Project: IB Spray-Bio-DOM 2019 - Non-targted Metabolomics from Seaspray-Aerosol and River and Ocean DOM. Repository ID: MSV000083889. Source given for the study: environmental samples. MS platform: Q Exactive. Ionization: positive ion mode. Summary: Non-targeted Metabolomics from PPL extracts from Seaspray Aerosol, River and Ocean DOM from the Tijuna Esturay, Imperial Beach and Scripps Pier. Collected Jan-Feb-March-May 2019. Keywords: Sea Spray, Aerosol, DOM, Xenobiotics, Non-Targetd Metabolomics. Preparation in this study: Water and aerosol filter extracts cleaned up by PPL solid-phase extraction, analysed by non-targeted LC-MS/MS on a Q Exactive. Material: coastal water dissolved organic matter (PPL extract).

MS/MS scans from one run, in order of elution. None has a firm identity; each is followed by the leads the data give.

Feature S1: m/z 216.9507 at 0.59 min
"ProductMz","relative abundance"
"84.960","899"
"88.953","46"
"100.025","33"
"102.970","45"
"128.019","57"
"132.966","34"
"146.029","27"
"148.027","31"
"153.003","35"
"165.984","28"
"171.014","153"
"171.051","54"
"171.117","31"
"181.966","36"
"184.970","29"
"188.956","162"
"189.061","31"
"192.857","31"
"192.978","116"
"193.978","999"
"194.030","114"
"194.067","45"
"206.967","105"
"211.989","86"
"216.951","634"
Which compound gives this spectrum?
Reads as inorganic or metal-containing ion. Confidence 0.80.

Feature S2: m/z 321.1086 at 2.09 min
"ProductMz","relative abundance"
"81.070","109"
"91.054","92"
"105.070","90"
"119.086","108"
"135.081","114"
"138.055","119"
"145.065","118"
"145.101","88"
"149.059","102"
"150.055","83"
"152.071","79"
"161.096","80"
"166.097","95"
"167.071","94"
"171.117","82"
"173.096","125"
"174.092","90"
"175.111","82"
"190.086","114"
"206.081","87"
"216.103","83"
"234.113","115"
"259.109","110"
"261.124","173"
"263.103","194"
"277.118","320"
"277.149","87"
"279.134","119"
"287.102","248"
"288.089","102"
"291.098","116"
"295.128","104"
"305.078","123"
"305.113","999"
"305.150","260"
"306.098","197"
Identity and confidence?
Neutral losses: CH2O to 291.098, CO2 to 277.118. Ion formula probably C15H17N2O6+. Another ion of the same compound would help confirm this.

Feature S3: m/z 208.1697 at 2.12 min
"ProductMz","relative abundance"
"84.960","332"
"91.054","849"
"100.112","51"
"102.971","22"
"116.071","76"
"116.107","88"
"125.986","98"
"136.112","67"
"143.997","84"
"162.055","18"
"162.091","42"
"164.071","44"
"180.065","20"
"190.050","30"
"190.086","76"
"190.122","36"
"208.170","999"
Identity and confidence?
Ion formula probably C13H22NO+. Class: Benzene and substituted derivatives. Confidence 0.83.

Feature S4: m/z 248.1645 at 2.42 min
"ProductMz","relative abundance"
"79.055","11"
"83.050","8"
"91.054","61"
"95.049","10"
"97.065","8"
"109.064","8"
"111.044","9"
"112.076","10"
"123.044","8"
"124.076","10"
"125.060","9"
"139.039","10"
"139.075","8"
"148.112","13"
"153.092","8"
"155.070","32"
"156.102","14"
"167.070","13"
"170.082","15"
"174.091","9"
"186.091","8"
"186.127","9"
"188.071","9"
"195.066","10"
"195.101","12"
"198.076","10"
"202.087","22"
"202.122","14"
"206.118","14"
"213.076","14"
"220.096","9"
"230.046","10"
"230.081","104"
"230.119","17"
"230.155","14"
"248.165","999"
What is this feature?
Neutral losses: C3H6 to 206.118, C2H6O to 202.122. Ion formula probably C15H22NO2+.

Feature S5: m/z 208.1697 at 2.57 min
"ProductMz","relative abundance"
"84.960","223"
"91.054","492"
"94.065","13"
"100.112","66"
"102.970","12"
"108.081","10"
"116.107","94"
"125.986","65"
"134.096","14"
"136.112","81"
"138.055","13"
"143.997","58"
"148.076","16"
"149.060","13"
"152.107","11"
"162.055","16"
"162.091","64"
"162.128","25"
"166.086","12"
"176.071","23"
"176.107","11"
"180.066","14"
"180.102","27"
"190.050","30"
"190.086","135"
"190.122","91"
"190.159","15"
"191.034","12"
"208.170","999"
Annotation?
Ion formula probably C13H22NO+. Class: Benzene and substituted derivatives. Confidence 0.83.

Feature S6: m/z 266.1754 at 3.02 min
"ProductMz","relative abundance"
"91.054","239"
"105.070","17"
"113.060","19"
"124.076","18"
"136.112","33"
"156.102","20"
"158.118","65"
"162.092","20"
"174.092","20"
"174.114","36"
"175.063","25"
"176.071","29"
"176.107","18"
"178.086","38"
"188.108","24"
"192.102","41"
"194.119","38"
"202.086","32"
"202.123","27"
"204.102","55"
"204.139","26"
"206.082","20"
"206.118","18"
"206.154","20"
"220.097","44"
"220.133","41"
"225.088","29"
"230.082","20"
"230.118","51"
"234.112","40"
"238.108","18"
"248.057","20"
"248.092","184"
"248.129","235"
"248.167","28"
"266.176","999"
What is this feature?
Neutral losses: C2H6O to 220.133. Likely formula C15H23NO3 ([M+H]+, ion C15H24NO3+).

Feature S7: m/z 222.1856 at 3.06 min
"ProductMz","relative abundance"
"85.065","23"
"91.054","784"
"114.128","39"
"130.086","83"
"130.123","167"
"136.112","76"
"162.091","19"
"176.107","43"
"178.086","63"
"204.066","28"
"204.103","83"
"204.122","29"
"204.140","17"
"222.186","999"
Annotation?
Likely formula C14H23NO ([M+H]+, ion C14H24NO+). A better scan would help confirm this. Confidence 0.72.

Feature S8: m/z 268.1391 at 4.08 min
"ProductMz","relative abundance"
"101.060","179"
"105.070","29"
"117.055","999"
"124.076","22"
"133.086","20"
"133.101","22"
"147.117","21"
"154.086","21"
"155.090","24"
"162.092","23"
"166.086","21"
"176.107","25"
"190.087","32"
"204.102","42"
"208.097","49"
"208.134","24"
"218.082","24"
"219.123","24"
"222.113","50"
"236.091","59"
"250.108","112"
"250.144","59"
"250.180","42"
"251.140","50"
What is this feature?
Likely formula C10H18O7 ([M+NH4]+, ion C10H22NO7+). Class: Carboxylic acids and derivatives. A better scan would help confirm this. Confidence 0.91.

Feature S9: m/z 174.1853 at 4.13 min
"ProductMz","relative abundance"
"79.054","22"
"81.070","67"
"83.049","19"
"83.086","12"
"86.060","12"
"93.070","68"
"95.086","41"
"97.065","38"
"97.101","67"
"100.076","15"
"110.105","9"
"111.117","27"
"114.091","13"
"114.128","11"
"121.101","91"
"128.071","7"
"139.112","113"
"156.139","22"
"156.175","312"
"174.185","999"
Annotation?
Neutral losses: H2O to 156.175. Fragment formulas: 156.175 C10H22N+, 111.117 C8H15+, 97.101 C7H13+, 95.086 C7H11+, 81.070 C6H9+. Likely formula C10H23NO ([M+H]+, ion C10H24NO+). Confidence 0.90.
Chance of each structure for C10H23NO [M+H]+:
  2-(dibutylamino)ethanol, CCCCN(CCO)CCCC 0.38
  other 0.62

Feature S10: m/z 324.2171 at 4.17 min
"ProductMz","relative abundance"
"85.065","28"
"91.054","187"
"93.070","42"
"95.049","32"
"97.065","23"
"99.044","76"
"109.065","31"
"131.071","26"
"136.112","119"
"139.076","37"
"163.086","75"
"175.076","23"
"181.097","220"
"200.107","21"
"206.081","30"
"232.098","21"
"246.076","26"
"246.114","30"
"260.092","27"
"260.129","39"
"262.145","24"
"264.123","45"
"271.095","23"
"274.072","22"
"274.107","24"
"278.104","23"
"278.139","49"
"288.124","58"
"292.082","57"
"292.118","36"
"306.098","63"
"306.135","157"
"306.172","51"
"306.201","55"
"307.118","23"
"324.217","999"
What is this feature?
Main product ions: 136.112 C9H14N+, 99.044 C5H7O2+, 91.054 C7H7+. Ion formula probably C18H30NO4+.

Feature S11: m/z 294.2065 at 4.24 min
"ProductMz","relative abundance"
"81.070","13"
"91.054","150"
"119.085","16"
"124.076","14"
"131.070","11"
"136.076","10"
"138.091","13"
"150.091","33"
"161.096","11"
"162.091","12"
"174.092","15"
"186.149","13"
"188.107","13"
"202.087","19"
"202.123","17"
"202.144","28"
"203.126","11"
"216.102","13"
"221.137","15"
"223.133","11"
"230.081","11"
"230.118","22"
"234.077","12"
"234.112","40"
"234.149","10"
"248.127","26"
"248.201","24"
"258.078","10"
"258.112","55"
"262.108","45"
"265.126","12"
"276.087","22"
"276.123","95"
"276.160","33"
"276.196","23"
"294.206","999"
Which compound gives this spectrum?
Neutral losses: H2O to 276.196, CH2O2 to 248.201. Ion formula probably C17H28NO3+. Another ion of the same compound would help confirm this.

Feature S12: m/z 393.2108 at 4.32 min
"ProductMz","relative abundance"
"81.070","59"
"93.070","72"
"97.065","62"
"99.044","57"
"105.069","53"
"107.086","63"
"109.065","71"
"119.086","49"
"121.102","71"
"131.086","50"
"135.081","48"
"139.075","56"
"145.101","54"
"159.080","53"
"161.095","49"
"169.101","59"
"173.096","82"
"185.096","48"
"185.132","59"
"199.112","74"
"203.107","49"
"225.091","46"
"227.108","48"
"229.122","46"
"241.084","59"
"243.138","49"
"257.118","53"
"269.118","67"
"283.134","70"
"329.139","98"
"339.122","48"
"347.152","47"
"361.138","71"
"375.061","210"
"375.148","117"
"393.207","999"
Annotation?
Low-mass fragments fit 173.096 C12H13O+, 109.065 C7H9O+, 93.070 C7H9+.

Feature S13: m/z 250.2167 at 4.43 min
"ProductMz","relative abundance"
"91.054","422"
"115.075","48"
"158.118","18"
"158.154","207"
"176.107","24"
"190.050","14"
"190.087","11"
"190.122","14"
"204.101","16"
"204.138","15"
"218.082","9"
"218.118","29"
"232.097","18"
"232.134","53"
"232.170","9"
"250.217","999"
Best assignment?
Main product ions: 158.154 C9H20NO+, 91.054 C7H7+. Likely formula C16H27NO ([M+H]+, ion C16H28NO+). Confidence 0.90.

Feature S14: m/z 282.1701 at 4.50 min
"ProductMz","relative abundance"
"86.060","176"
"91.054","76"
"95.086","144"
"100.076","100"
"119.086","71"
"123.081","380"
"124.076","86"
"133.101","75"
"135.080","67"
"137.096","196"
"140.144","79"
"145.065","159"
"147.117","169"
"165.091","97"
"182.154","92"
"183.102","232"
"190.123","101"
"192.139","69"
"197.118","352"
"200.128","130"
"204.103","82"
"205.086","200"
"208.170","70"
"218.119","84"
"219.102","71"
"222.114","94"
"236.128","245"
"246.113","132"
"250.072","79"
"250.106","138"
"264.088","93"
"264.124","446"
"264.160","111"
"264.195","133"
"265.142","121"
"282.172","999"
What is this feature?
Neutral losses: H2O to 264.160, C2H6O to 236.128, C2H2O3 to 208.170. Ion formula C15H24NO4+; adduct and structure open. Confidence 0.99.

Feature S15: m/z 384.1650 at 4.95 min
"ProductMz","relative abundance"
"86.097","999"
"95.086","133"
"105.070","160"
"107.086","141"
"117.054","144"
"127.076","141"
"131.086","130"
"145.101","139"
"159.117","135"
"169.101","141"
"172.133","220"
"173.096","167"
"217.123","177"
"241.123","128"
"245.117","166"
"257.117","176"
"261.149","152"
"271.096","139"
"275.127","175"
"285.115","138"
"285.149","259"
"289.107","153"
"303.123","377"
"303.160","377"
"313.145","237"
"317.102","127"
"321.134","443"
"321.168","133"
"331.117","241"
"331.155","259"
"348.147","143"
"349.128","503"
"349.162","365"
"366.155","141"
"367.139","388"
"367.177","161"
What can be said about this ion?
Neutral losses: NH3 to 367.139, H2O to 366.155, H2O + NH3 to 349.128. Ion formula probably C18H26NO8+. A better scan would help confirm this. Confidence 0.90.

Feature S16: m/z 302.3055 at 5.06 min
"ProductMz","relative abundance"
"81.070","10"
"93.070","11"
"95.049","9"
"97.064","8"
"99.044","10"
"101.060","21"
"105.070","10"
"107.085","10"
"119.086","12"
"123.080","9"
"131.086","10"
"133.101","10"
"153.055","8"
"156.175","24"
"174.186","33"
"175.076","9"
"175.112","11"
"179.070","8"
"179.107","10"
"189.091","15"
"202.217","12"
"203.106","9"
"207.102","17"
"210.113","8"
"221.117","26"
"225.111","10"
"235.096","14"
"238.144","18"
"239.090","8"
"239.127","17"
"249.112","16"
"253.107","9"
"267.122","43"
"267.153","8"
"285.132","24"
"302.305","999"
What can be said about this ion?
Ion formula probably C18H40NO2+.
